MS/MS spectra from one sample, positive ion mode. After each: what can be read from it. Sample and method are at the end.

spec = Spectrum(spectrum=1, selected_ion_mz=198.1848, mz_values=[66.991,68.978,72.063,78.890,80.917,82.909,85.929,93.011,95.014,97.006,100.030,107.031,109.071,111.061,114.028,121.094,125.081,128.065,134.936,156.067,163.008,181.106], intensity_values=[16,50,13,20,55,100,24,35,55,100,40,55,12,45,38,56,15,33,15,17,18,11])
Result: Best ion formula, uncertain: C12H24NO+. Much of the strong signal is not assigned to this ion. tR 46.1 min. Collision energy 35.

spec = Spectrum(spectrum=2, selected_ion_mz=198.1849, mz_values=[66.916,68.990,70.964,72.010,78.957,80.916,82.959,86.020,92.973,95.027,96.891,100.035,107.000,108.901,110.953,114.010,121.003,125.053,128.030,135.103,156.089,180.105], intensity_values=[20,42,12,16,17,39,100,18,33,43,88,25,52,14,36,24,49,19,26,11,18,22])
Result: Best ion formula, uncertain: C12H24NO+. Much of the strong signal is not assigned to this ion. The spectrum may be mixed. tR 46.1 min. Collision energy 35.

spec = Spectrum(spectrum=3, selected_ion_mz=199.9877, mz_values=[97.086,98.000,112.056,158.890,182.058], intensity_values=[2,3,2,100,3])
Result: Likely inorganic or metal-containing ion. A better scan would help confirm this. The spectrum may be mixed. tR 46.2 min. Collision energy 35.

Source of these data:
Acquired on: LTQ-FT (Thermo Fisher Scientific)
Run details: blank or medium control
Project: LC-MS analysis of parsley
Accession: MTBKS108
